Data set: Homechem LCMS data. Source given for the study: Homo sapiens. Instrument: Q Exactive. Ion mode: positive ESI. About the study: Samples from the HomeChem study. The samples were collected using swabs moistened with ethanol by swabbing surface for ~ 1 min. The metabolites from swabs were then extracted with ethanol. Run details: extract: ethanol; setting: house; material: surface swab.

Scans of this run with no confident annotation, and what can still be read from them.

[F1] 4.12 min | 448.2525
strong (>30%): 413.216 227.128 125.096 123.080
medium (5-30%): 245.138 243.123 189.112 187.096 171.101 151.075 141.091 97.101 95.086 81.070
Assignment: Best ion formula, uncertain: C21H38NO9+.
Annotated peaks: 81.070 C6H9+; 95.086 C7H11+; 97.101 C7H13+; 123.080 C8H11O+; 125.096 C8H13O+; 141.091 C8H13O2+; 151.075 C9H11O2+; 171.101 C9H15O3+; 187.096 C9H15O4+; 189.112 C9H17O4+; 227.128 C12H19O4+; 243.123 C12H19O5+; 245.138 C12H21O5+; 413.216 C21H33O8+ loss of H2O + NH3

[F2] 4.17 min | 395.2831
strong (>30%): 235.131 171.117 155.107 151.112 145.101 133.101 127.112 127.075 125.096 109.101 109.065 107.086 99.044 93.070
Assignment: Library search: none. Ranked ion formulas (unconfirmed): C20H43O5S+, score 0.08. By mass alone: 171.117 C13H15+, 155.107 C9H15O2+, 151.112 C10H15O+, 145.101 C11H13+, 133.101 C10H13+, 127.112 C8H15O+, 127.075 C7H11O2+, 125.096 C8H13O+, 109.101 C8H13+, 109.065 C7H9O+, 107.086 C8H11+, 99.044 C5H7O2+, 93.070 C7H9+.

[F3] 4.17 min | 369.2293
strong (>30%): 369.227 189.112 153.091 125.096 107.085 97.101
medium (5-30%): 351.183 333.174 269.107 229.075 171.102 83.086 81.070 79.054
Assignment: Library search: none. No confident formula. By mass alone: 125.096 C8H13O+, 107.085 C8H11+, 97.101 C7H13+, 83.086 C6H11+, 81.070 C6H9+, 79.054 C6H7+.

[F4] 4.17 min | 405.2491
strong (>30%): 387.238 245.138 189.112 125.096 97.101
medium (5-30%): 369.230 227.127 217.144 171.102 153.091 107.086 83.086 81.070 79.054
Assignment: Best ion formula, uncertain: C20H37O8+.
Annotated peaks: 79.054 C6H7+; 81.070 C6H9+; 83.086 C6H11+; 97.101 C7H13+; 107.086 C8H11+; 125.096 C8H13O+; 153.091 C9H13O2+; 171.102 C9H15O3+; 189.112 C9H17O4+; 217.144 C11H21O4+; 227.127 C12H19O4+; 245.138 C12H21O5+; 387.238 C20H35O7+ loss of H2O

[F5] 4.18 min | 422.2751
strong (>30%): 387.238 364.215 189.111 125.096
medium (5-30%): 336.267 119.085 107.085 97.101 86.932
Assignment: Best ion formula, uncertain: C20H40NO8+.
Annotated peaks: 97.101 C7H13+; 107.085 C8H11+; 119.085 C9H11+; 125.096 C8H13O+; 387.238 C20H35O7+ loss of H2O + NH3

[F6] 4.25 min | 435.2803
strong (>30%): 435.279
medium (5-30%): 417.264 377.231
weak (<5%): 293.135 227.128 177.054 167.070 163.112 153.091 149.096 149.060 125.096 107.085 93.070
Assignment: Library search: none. No confident formula. By mass alone: 167.070 C9H11O3+, 163.112 C11H15O+, 149.096 C10H13O+, 125.096 C8H13O+, 107.085 C8H11+, 93.070 C7H9+.

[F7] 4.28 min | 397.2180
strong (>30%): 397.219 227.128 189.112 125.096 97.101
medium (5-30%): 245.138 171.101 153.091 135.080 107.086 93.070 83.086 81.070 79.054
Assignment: Best ion formula, uncertain: C19H34NaO7+. Another ion of the same compound would help confirm this.
Annotated peaks: 79.054 C6H7+; 81.070 C6H9+; 83.086 C6H11+; 93.070 C7H9+; 97.101 C7H13+; 107.086 C8H11+; 125.096 C8H13O+; 135.080 C9H11O+; 153.091 C9H13O2+; 171.101 C9H15O3+; 189.112 C9H17O4+; 227.128 C12H19O4+; 245.138 C12H21O5+; 397.219 precursor

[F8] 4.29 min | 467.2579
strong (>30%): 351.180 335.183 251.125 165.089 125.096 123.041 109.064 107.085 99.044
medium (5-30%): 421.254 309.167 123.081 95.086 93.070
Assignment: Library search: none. No confident formula. By mass alone: 125.096 C8H13O+, 123.081 C8H11O+, 109.064 C7H9O+, 107.085 C8H11+, 99.044 C5H7O2+, 95.086 C7H11+, 93.070 C7H9+.

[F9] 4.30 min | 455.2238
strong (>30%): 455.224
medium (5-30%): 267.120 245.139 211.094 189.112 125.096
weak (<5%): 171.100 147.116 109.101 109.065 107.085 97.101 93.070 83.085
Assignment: Best ion formula, uncertain: C21H36NaO9+.
Annotated peaks: 83.085 C6H11+; 93.070 C7H9+; 97.101 C7H13+; 107.085 C8H11+; 109.065 C7H9O+; 109.101 C8H13+; 125.096 C8H13O+; 147.116 C11H15+; 171.100 C7H16NaO3+; 189.112 C9H17O4+; 211.094 C9H16NaO4+; 245.139 C12H21O5+; 267.120 C12H20NaO5+; 455.224 precursor

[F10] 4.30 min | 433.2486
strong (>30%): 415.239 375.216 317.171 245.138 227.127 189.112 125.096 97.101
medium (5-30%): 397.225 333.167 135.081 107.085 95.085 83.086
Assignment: Reads as magnesium adduct ion (MgC18H39N3O5S+).

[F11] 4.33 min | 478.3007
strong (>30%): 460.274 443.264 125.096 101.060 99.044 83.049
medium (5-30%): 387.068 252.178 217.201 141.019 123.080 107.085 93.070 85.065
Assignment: Best ion formula, uncertain: C23H44NO9+. This scan alone may not settle the call.
Annotated peaks: 83.049 C5H7O+; 85.065 C5H9O+; 93.070 C7H9+; 99.044 C5H7O2+; 101.060 C5H9O2+; 107.085 C8H11+; 123.080 C8H11O+; 125.096 C8H13O+; 443.264 C23H39O8+ loss of H2O + NH3

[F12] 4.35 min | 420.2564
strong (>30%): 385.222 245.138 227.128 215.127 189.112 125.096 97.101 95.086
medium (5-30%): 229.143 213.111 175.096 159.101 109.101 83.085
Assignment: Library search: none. Ranked ion formulas (unconfirmed): C18H39NNaO8+, score 0.78. The first would be C18H39NO8 as [M+Na]+. Assuming C18H39NNaO8+: main product ions: 229.143 C12H21O4+, 227.128 C12H19O4+, 215.127 C11H19O4+, 189.112 C9H17O4+, 175.096 C8H15O4+, 159.101 C8H15O3+, 125.096 C8H13O+, 109.101 C8H13+, 97.101 C7H13+, 95.086 C7H11+, 83.085 C6H11+.

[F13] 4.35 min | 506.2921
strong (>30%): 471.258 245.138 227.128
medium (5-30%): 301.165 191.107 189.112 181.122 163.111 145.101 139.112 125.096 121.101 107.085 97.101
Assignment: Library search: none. No confident formula. By mass alone: 163.111 C11H15O+, 145.101 C11H13+, 139.112 C9H15O+, 125.096 C8H13O+, 121.101 C9H13+, 107.085 C8H11+, 97.101 C7H13+.

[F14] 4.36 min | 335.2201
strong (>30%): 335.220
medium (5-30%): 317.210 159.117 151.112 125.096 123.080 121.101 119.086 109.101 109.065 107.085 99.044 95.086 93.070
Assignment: Best ion formula, uncertain: C20H31O4+. This scan alone may not settle the call.
Annotated peaks: 93.070 C7H9+; 95.086 C7H11+; 99.044 C5H7O2+; 107.085 C8H11+; 109.065 C7H9O+; 109.101 C8H13+; 119.086 C9H11+; 121.101 C9H13+; 123.080 C8H11O+; 125.096 C8H13O+; 151.112 C10H15O+; 159.117 C12H15+; 335.220 precursor

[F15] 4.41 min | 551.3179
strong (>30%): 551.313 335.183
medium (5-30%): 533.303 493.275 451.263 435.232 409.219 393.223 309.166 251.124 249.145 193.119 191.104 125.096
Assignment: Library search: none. No confident formula. By mass alone: 125.096 C8H13O+.

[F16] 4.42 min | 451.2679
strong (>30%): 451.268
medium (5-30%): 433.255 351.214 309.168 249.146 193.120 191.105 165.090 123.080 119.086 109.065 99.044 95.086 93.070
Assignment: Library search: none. Ranked ion formulas (unconfirmed): C23H40NaO7+, score 0.31; C24H36N4NaO3+, score 0.09. By mass alone: 123.080 C8H11O+, 119.086 C9H11+, 109.065 C7H9O+, 99.044 C5H7O2+, 95.086 C7H11+, 93.070 C7H9+.

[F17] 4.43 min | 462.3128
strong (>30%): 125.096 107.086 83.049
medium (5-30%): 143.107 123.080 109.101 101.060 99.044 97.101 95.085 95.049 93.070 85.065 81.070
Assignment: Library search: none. Ranked ion formulas (unconfirmed): C27H45NO3P+, score 0.25. By mass alone: 143.107 C8H15O2+, 125.096 C8H13O+, 123.080 C8H11O+, 109.101 C8H13+, 107.086 C8H11+, 101.060 C5H9O2+, 99.044 C5H7O2+, 97.101 C7H13+, 95.085 C7H11+, 95.049 C6H7O+, 93.070 C7H9+, 85.065 C5H9O+, 83.049 C5H7O+, 81.070 C6H9+.

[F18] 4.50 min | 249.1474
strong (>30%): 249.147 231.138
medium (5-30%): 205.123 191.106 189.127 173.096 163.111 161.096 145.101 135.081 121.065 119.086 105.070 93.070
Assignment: Composition C15H21O3+; not identified further. This scan alone may not settle the call.
Annotated peaks: 93.070 C7H9+; 105.070 C8H9+; 119.086 C9H11+; 121.065 C8H9O+; 135.081 C9H11O+; 145.101 C11H13+; 161.096 C11H13O+ loss of C4H8O2; 163.111 C11H15O+ loss of C4H6O2; 173.096 C12H13O+ loss of C3H8O2; 189.127 C13H17O+ loss of C2H4O2; 191.106 C12H15O2+ loss of C3H6O; 205.123 C13H17O2+ loss of C2H4O; 231.138 C15H19O2+ loss of H2O; 249.147 precursor

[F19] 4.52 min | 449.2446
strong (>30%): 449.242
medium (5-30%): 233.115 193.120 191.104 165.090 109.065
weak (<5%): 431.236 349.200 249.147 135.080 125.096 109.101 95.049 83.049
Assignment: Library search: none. No confident formula. By mass alone: 135.080 C9H11O+, 125.096 C8H13O+, 109.101 C8H13+, 109.065 C7H9O+, 95.049 C6H7O+, 83.049 C5H7O+.

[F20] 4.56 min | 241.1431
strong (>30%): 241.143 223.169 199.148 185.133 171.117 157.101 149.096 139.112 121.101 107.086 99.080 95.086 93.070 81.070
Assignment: Best ion formula, uncertain: C13H21O4+. This scan alone may not settle the call.
Annotated peaks: 81.070 C6H9+; 93.070 C7H9+; 95.086 C7H11+; 99.080 C6H11O+; 107.086 C8H11+; 121.101 C9H13+; 139.112 C9H15O+; 149.096 C10H13O+ loss of C3H8O3; 157.101 C12H13+ loss of CH8O4; 241.143 precursor

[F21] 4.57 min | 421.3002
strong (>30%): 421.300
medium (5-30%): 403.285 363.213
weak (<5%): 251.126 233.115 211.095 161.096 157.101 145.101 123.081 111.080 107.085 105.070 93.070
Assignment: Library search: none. No confident formula. By mass alone: 157.101 C12H13+, 145.101 C11H13+, 123.081 C8H11O+, 111.080 C7H11O+, 107.085 C8H11+, 105.070 C8H9+, 93.070 C7H9+.

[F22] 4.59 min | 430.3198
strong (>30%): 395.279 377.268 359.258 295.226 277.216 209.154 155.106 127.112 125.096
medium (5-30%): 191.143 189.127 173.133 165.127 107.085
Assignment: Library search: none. No confident formula. By mass alone: 173.133 C13H17+, 165.127 C11H17O+, 155.106 C9H15O2+, 127.112 C8H15O+, 125.096 C8H13O+, 107.085 C8H11+.

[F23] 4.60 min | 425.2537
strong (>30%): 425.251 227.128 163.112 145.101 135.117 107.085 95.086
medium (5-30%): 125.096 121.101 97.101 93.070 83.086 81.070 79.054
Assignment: Likely formula C23H36O7 ([M+H]+, ion C23H37O7+).
Annotated peaks: 79.054 C6H7+; 81.070 C6H9+; 83.086 C6H11+; 93.070 C7H9+; 95.086 C7H11+; 97.101 C7H13+; 107.085 C8H11+; 121.101 C9H13+; 125.096 C8H13O+; 135.117 C10H15+; 145.101 C11H13+; 163.112 C11H15O+; 227.128 C12H19O4+; 425.251 precursor

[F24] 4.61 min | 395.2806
strong (>30%): 125.096
medium (5-30%): 377.270 359.257 189.127 165.128 155.106 151.111 149.096 147.117 133.101 127.112 109.101 107.086 99.080
Assignment: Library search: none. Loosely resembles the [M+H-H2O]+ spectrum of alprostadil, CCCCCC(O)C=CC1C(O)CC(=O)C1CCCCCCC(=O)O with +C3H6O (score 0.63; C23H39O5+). Ranked ion formulas (unconfirmed): C24H35N4O+, score 0.45. Neutral losses: H2O to 377.270. By mass alone: 165.128 C11H17O+, 155.106 C9H15O2+, 151.111 C10H15O+, 149.096 C10H13O+, 147.117 C11H15+, 133.101 C10H13+, 127.112 C8H15O+, 125.096 C8H13O+, 109.101 C8H13+, 107.086 C8H11+, 99.080 C6H11O+.

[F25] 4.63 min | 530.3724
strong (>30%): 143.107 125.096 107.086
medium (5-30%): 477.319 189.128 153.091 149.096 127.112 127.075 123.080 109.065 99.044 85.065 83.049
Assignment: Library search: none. No confident formula. By mass alone: 149.096 C10H13O+, 143.107 C8H15O2+, 127.112 C8H15O+, 127.075 C7H11O2+, 125.096 C8H13O+, 123.080 C8H11O+, 109.065 C7H9O+, 107.086 C8H11+, 99.044 C5H7O2+, 85.065 C5H9O+, 83.049 C5H7O+.

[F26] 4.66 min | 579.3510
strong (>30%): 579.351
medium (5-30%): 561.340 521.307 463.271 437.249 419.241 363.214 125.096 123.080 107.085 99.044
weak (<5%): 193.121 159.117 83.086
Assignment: Best ion formula, uncertain: C32H51O9+. This scan alone may not settle the call.

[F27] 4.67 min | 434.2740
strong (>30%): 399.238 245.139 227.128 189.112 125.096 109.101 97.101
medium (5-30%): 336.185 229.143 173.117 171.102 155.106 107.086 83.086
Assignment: Likely formula C21H36O8 ([M+NH4]+, ion C21H40NO8+).
Annotated peaks: 83.086 C6H11+; 97.101 C7H13+; 107.086 C8H11+; 109.101 C8H13+; 125.096 C8H13O+; 155.106 C9H15O2+; 171.102 C9H15O3+; 173.117 C9H17O3+; 189.112 C9H17O4+; 227.128 C12H19O4+; 229.143 C12H21O4+; 245.139 C12H21O5+; 399.238 C21H35O7+ loss of H2O + NH3

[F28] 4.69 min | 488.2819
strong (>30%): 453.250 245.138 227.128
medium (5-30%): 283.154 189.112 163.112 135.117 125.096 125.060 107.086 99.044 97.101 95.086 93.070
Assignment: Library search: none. No confident formula. By mass alone: 163.112 C11H15O+, 135.117 C10H15+, 125.096 C8H13O+, 125.060 C7H9O2+, 107.086 C8H11+, 99.044 C5H7O2+, 97.101 C7H13+, 95.086 C7H11+, 93.070 C7H9+.

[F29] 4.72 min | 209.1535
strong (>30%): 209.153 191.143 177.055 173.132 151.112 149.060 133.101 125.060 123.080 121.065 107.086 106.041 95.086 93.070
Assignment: Likely formula C13H20O2 ([M+H]+, ion C13H21O2+).
Annotated peaks: 93.070 C7H9+; 95.086 C7H11+; 106.041 C7H6O+•; 107.086 C8H11+; 121.065 C8H9O+ loss of C5H12O; 123.080 C8H11O+ loss of C5H10O; 125.060 C7H9O2+ loss of C6H12; 133.101 C10H13+ loss of C3H8O2; 151.112 C10H15O+ loss of C3H6O; 173.132 C13H17+ loss of 2 H2O; 191.143 C13H19O+ loss of H2O; 209.153 precursor
Chance of each structure for C13H20O2 [M+H]+: CC(=O)C=CC12OC1(C)CCCC2(C)C 0.17; hydroxy-beta-ionone, CC(=O)C=CC1=C(C)CC(O)CC1(C)C 0.09; CC12CCC3(O1)C(C)(C)CC=CC3(C)O2 0.03; not listed 0.71
